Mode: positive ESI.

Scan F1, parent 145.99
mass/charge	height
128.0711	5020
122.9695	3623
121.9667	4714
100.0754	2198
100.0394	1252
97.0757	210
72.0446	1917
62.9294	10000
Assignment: Likely inorganic or metal-containing ion. RT = 5.0 min

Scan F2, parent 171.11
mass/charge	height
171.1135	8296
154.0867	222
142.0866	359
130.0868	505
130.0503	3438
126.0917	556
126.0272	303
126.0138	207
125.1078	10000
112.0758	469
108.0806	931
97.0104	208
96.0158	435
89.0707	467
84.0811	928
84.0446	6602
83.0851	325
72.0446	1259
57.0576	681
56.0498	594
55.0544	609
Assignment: Unknown. RT = 5.0 min

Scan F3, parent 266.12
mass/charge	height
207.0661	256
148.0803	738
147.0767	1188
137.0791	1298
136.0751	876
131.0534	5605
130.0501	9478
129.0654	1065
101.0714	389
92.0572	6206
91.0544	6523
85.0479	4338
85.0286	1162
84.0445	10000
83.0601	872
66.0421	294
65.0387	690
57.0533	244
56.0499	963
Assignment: Low-mass fragments fit 129.0654 C5H9N2O2+, 91.0544 C7H7+, 85.0286 C4H5O2+, 84.0445 C4H6NO+, 65.0387 C5H5+, 56.0499 C3H6N+. Often a marker: 91.0544 (benzyl or tropylium), 84.0445 (glutamate or glutamine fragment); isomers are possible. RT = 5.0 min

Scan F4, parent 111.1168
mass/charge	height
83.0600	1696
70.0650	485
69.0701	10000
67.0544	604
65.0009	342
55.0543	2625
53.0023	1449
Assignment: Low-mass fragments fit 69.0701 C5H9+, 67.0544 C5H7+, 55.0543 C4H7+. RT = 5.0 min

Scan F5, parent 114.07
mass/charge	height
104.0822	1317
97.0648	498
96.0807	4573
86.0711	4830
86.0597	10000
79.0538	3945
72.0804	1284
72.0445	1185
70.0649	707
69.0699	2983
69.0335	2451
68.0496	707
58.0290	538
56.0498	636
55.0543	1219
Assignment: Unassigned. RT = 5.0 min

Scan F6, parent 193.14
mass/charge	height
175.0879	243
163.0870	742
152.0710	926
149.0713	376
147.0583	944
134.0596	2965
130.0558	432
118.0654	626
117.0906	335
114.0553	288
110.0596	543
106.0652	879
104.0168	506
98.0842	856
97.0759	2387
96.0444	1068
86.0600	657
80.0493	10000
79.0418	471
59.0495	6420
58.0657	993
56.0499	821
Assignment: No confident match or formula. RT = 5.1 min

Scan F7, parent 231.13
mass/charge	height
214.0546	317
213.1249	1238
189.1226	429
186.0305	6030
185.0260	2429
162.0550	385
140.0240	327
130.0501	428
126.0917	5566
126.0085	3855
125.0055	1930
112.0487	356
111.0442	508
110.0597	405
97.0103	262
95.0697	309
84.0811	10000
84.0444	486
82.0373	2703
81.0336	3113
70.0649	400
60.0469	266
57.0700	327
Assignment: No annotation. RT = 5.1 min

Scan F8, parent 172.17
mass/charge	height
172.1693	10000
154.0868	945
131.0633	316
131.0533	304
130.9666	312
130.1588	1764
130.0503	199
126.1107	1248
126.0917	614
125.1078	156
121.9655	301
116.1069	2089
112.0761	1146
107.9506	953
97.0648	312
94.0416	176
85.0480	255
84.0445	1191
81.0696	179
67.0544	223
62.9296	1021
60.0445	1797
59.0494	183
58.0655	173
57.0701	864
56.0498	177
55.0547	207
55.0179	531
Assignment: Low-mass fragments fit 130.1588 C8H20N+, 116.1069 C6H14NO+, 60.0445 C2H6NO+, 59.0494 C3H7O+, 58.0655 C3H8N+, 57.0701 C4H9+, 56.0498 C3H6N+, 55.0547 C4H7+. RT = 5.1 min

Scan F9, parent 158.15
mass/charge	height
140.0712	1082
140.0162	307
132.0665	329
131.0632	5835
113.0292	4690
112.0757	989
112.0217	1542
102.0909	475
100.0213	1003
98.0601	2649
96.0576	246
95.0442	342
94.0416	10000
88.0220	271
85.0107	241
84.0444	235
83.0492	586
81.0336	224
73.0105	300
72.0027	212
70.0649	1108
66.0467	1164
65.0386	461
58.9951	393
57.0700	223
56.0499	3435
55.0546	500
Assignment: No confident match or formula. RT = 5.1 min

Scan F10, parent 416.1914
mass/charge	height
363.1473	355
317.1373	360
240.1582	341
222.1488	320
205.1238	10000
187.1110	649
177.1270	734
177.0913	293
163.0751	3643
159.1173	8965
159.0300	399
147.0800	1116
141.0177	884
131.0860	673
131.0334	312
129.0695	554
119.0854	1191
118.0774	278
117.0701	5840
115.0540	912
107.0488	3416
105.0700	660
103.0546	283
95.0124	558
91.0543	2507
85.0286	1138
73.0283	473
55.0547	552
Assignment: Low-mass fragments fit 147.0800 C10H11O+, 131.0860 C10H11+, 129.0695 C10H9+, 119.0854 C9H11+, 117.0701 C9H9+, 115.0540 C9H7+, 107.0488 C7H7O+, 105.0700 C8H9+, 95.0124 C5H3O2+, 91.0543 C7H7+, 85.0286 C4H5O2+. Often a marker: 91.0543 (benzyl or tropylium); isomers are possible. RT = 5.1 min

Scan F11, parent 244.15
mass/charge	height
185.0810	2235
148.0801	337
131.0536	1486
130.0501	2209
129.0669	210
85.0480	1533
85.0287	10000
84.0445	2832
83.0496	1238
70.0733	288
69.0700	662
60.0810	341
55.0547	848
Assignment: Low-mass fragments fit 55.0547 C4H7+. RT = 5.0 min

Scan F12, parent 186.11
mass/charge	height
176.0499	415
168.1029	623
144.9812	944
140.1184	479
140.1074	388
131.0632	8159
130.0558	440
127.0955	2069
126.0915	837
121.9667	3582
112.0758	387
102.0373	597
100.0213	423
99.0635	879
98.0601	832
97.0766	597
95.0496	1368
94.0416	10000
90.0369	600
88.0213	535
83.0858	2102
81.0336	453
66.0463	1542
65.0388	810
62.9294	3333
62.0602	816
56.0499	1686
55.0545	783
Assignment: Low-mass fragments fit 62.0602 C2H8NO+. RT = 5.2 min

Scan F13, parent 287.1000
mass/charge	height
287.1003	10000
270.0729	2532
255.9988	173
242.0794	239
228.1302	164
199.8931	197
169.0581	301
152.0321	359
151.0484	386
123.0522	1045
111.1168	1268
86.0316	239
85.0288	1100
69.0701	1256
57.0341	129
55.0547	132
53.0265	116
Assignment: Low-mass fragments fit 85.0288 C4H5O2+, 69.0701 C5H9+, 55.0547 C4H7+. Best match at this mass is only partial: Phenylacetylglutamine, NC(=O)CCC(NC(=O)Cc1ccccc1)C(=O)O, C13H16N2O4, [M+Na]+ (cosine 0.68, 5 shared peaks). RT = 5.1 min

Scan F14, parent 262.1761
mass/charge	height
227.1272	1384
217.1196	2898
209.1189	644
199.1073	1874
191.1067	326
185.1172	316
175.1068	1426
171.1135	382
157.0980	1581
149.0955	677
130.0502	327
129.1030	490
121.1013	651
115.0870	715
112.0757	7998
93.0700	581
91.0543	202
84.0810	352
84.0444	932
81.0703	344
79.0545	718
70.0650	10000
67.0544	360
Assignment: Low-mass fragments fit 121.1013 C9H13+, 115.0870 C5H11N2O+, 112.0757 C6H10NO+, 93.0700 C7H9+, 84.0444 C4H6NO+, 79.0545 C6H7+, 70.0650 C4H8N+. Often a marker: 70.0650 (proline immonium); isomers are possible. RT = 5.1 min

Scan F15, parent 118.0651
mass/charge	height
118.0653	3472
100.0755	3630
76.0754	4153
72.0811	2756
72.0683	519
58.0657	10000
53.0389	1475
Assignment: Unknown. RT = 5.0 min

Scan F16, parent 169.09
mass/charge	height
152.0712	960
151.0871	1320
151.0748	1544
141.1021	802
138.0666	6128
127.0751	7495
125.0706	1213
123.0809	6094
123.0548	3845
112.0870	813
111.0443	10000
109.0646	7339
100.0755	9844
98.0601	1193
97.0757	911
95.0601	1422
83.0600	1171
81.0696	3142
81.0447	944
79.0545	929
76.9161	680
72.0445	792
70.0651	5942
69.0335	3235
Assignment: Unassigned. RT = 5.1 min

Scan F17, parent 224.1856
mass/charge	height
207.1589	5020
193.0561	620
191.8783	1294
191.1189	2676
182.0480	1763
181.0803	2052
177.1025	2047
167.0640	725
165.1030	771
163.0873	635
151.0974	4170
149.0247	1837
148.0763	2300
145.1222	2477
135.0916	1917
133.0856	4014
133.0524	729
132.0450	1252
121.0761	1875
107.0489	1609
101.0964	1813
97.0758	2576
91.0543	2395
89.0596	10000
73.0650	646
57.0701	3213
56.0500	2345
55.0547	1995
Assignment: Low-mass fragments fit 151.0974 C7H11N4+, 135.0916 C8H11N2+, 121.0761 C7H9N2+, 97.0758 C5H9N2+. RT = 5.0 min

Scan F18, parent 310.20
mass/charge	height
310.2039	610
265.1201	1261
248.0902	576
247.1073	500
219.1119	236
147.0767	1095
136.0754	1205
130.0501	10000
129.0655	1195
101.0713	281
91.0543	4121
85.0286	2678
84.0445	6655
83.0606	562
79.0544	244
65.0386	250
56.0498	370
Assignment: Low-mass fragments fit 136.0754 C8H10NO+, 130.0501 C5H8NO3+, 91.0543 C7H7+, 85.0286 C4H5O2+, 84.0445 C4H6NO+, 83.0606 C4H7N2+. Often a marker: 91.0543 (benzyl or tropylium), 84.0445 (glutamate or glutamine fragment); isomers are possible. RT = 5.1 min

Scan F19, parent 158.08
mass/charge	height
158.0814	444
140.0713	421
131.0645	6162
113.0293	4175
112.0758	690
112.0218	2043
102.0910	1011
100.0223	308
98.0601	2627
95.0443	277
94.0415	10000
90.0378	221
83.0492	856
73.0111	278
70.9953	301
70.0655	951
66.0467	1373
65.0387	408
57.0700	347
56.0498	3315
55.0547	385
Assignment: Low-mass fragments fit 112.0758 C6H10NO+, 102.0910 C5H12NO+, 98.0601 C5H8NO+, 83.0492 C5H7O+, 70.0655 C4H8N+, 56.0498 C3H6N+. RT = 5.1 min

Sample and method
Source: Homo sapiens
Mass spectrometer: Q Exactive
Run details: smoking: ExSmoker; method: pHILIC, Q Exactive, positive mode MS/MS; material: urine; clinical group: resistant hypertension patients; extract: chloroform/methanol/water (1:3:1)
Project: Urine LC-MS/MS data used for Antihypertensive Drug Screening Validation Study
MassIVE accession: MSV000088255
